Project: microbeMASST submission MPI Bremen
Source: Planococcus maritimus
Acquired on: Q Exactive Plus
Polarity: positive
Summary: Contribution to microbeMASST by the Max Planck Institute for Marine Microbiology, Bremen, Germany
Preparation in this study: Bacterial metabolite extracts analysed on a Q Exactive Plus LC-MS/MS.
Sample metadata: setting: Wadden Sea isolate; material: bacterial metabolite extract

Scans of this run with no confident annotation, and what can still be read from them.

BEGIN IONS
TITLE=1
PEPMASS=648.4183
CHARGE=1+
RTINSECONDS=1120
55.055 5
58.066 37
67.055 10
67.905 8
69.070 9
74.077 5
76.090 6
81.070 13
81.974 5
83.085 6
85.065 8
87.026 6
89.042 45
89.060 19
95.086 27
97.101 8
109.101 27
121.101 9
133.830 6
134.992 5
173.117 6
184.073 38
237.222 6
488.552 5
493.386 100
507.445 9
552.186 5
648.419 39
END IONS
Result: Ion C33H63NO9P+, likely [M+H]+ of C33H62NO9P; structure open. Likely class: Glycerophospholipids.
Peak formulas, by exact mass: 648.419: C33H63NO9P+ (precursor); 493.386: C30H53O5+; 184.073: C5H15NO4P+; 173.117: C9H17O3+; 134.992: C3H3O6+; 121.101: C9H13+; 109.101: C8H13+; 97.101: C7H13+; 95.086: C7H11+; 85.065: C5H9O+; 83.085: C6H11+; 81.070: C6H9+; 69.070: C5H9+; 67.055: C5H7+; 58.066: C3H8N+; 55.055: C4H7+
Candidates for C33H62NO9P [M+H]+, with the chance of each: CCCCCCCCC=CCCCCCCCC(=O)OCC(COP(=O)(O)OCCNC)OC(=O)CCCCCCCC=O (in silico) (0.15); not listed (0.85)

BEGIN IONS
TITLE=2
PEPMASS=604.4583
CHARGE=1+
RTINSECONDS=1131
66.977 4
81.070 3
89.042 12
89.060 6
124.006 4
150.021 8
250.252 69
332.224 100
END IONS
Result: Ion C33H66NO6S+, likely [M+H]+ of C33H65NO6S; structure open. Likely class: Fatty Acyls.
Peak formulas, by exact mass: 332.224: C17H34NO3S+; 250.252: C17H32N+; 150.021: C4H8NO3S+; 124.006: C2H6NO3S+; 89.042: C4H9S+
Candidates for C33H65NO6S [M+H]+, with the chance of each: CC(C)CCCCCCCCCC=CC(O)C(CS(=O)(=O)O)NC(=O)C(O)CCCCCCCCCCCC(C)C (in silico) (0.19); CCCCCCCCCCCCC=CC(O)C(CS(=O)(=O)O)NC(=O)C(O)CCCCCCCCCCCCCC (0.07); not listed (0.74)

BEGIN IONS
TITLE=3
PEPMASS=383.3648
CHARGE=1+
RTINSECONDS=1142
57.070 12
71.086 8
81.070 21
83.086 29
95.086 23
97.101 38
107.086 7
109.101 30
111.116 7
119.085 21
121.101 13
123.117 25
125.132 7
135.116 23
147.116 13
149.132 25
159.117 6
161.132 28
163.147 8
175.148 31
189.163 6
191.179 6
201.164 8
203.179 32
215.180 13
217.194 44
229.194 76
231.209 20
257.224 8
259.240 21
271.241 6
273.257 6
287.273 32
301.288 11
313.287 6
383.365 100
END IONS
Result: Ion formula C28H47+; adduct and structure open.
Peak formulas, by exact mass: 383.365: C28H47+ (precursor); 301.288: C22H37+; 287.273: C21H35+; 273.257: C20H33+; 271.241: C20H31+; 215.180: C16H23+; 203.179: C15H23+; 201.164: C15H21+; 191.179: C14H23+; 189.163: C14H21+; 175.148: C13H19+; 163.147: C12H19+; 161.132: C12H17+; 159.117: C12H15+; 149.132: C11H17+; 147.116: C11H15+; 135.116: C10H15+; 125.132: C9H17+; 123.117: C9H15+; 121.101: C9H13+; 119.085: C9H11+; 111.116: C8H15+; 109.101: C8H13+; 107.086: C8H11+; 97.101: C7H13+; 95.086: C7H11+; 83.086: C6H11+; 81.070: C6H9+; 71.086: C5H11+; 57.070: C4H9+

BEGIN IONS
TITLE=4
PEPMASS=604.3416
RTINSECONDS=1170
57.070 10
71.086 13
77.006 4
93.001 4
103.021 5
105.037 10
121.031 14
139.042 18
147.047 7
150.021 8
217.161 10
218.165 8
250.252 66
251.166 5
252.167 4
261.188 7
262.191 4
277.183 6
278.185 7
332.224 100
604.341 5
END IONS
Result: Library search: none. Tentative formulas, best first: C29H54N3O6S2+ (score 0.32, explains 100%). Small ions: 71.086 C5H11+, 57.070 C4H9+.

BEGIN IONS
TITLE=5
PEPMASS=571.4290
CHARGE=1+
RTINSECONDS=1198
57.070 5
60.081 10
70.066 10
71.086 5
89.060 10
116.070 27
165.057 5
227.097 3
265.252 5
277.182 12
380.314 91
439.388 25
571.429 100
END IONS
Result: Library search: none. Tentative formulas, best first: C31H59N2O7+ (score 0.65, explains 86%). Assuming C31H59N2O7+: peaks explained: 439.388 C26H51N2O3+, 380.314 C23H42NO3+, 265.252 C18H33O+, 116.070 C5H10NO2+, 71.086 C5H11+, 70.066 C4H8N+, 60.081 C3H10N+, 57.070 C4H9+. Losses from the precursor: C5H8O4 to 439.388.

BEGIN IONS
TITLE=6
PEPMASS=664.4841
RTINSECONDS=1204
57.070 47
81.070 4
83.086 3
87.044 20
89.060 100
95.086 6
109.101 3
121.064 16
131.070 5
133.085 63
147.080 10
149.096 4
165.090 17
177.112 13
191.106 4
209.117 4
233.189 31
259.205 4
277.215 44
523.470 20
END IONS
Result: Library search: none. Formula: undetermined. Small ions: 133.085 C6H13O3+, 121.064 C8H9O+, 95.086 C7H11+, 89.060 C4H9O2+, 87.044 C4H7O2+, 57.070 C4H9+. Possible markers: 133.085 (polyethylene glycol unit), 89.060 (polyethylene glycol unit).

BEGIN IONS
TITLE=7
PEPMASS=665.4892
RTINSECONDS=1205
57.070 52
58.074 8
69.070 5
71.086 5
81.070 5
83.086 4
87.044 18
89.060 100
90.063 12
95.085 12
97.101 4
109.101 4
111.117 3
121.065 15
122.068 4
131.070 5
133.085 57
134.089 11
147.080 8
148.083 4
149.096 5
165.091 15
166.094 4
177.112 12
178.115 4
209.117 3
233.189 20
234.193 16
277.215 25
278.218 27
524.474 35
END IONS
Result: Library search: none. Formula: undetermined. Losses from the precursor: C2H8NO4P to 524.474. Small ions: 133.085 C6H13O3+, 121.065 C8H9O+, 95.085 C7H11+, 89.060 C4H9O2+, 87.044 C4H7O2+, 81.070 C6H9+, 69.070 C5H9+, 57.070 C4H9+. Possible markers: 133.085 (polyethylene glycol unit), 89.060 (polyethylene glycol unit).

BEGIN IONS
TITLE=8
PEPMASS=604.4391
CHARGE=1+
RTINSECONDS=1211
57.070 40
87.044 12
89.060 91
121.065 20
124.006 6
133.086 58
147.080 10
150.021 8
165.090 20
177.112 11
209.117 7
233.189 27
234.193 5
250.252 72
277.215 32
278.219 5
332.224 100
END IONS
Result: Ion formula C32H62NO9+; adduct and structure open. Likely class: Benzene and substituted derivatives. A better scan would help confirm this.
Peak formulas, by exact mass: 277.215: C18H29O2+; 250.252: C17H32N+; 233.189: C16H25O+; 209.117: C12H17O3+; 165.090: C10H13O2+; 147.080: C10H11O+; 121.065: C8H9O+; 87.044: C4H7O2+; 57.070: C4H9+

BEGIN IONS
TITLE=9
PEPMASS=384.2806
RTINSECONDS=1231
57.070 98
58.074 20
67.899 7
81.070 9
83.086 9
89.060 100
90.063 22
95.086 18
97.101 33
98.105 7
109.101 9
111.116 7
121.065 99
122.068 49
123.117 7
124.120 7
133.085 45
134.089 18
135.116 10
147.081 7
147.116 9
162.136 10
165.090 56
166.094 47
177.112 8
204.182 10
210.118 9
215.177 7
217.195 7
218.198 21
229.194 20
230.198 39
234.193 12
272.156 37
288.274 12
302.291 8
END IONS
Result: [M+H]+ of C22H38O5, probably Triton X-45(n=4), CC(C)(C)CC(C)(C)c1ccc(OCCOCCOCCOCCO)cc1. Likely class: Benzene and substituted derivatives. What was isolated is the M+1 isotope of that ion.

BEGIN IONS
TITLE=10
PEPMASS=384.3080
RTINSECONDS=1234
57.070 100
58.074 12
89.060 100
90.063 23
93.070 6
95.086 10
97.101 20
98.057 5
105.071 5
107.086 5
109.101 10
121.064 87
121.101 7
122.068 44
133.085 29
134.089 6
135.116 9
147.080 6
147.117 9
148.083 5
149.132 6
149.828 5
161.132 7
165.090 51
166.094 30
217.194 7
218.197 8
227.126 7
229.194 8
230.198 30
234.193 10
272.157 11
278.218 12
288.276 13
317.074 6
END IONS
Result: Ion C22H42NO4+, likely [M+NH4]+ of C22H38O4; structure open.
Peak formulas, by exact mass: 165.090: C10H13O2+; 161.132: C12H17+; 149.132: C11H17+; 147.117: C11H15+; 147.080: C10H11O+; 135.116: C10H15+; 121.101: C9H13+; 121.064: C8H9O+; 109.101: C8H13+; 107.086: C8H11+; 97.101: C7H13+; 95.086: C7H11+; 93.070: C7H9+; 57.070: C4H9+

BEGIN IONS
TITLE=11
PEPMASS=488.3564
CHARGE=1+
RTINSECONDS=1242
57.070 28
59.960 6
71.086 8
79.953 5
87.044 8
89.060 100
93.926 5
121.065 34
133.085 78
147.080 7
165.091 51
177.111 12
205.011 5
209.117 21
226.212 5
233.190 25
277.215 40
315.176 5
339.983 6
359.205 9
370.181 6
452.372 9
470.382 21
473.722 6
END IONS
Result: [M+NH4]+ of C26H46O7, probably CC(C)(C)CC(C)(C)c1ccc(OCCOCCOCCOCCOCCOCCO)cc1. Likely class: Benzene and substituted derivatives.
Peak formulas, by exact mass: 359.205: C18H31O7+; 233.190: C16H25O+; 209.117: C12H17O3+; 165.091: C10H13O2+; 147.080: C10H11O+; 121.065: C8H9O+; 87.044: C4H7O2+; 71.086: C5H11+; 57.070: C4H9+
Candidates for C26H46O7 [M+NH4]+, with the chance of each: CC(C)(C)CC(C)(C)c1ccc(OCCOCCOCCOCCOCCOCCO)cc1 (0.75); not listed (0.25)

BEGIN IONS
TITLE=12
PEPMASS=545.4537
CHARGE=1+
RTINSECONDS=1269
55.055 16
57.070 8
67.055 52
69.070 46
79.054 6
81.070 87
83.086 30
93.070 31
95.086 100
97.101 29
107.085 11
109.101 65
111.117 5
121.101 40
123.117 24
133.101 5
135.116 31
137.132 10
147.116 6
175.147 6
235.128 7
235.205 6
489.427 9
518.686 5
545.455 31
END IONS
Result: Tentative composition C35H61O4+.
Peak formulas, by exact mass: 545.455: C35H61O4+ (precursor); 235.205: C16H27O+; 175.147: C13H19+; 147.116: C11H15+; 137.132: C10H17+; 135.116: C10H15+; 133.101: C10H13+; 123.117: C9H15+; 121.101: C9H13+; 111.117: C8H15+; 109.101: C8H13+; 107.085: C8H11+; 97.101: C7H13+; 95.086: C7H11+; 93.070: C7H9+; 83.086: C6H11+; 81.070: C6H9+; 79.054: C6H7+; 69.070: C5H9+; 67.055: C5H7+; 57.070: C4H9+; 55.055: C4H7+

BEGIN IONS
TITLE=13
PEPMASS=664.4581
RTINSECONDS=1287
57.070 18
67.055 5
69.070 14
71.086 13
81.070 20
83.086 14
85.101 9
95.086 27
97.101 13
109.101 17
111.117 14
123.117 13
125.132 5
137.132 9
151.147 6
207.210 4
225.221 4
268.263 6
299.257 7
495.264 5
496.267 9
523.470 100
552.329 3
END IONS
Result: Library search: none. Tentative formulas, best first: C34H66NO11+ (score 0.23, explains 87%). Small ions: 151.147 C11H19+, 137.132 C10H17+, 125.132 C9H17+, 123.117 C9H15+, 111.117 C8H15+, 109.101 C8H13+, 97.101 C7H13+, 95.086 C7H11+, 85.101 C6H13+, 83.086 C6H11+, 81.070 C6H9+, 71.086 C5H11+, 69.070 C5H9+, 67.055 C5H7+.

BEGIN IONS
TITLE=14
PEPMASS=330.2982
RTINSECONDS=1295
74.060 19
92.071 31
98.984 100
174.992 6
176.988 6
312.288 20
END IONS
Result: Tentative composition C19H40NO3+. A better scan would help confirm this. Much of the strong signal is not assigned to this ion.

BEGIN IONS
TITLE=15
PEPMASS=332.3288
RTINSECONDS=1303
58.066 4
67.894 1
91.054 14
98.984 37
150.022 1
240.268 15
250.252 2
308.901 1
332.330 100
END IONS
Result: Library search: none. Formula: undetermined. Small ions: 91.054 C7H7+, 58.066 C3H8N+. Possible markers: 91.054 (benzyl or tropylium).

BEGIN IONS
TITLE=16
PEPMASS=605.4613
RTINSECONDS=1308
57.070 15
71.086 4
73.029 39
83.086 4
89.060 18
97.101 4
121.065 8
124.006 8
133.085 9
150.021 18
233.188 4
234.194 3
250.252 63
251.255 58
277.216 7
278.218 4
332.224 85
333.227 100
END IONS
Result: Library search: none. Formula: undetermined. Small ions: 133.085 C6H13O3+, 121.065 C8H9O+, 89.060 C4H9O2+, 73.029 C3H5O2+, 57.070 C4H9+. Possible markers: 89.060 (polyethylene glycol unit).
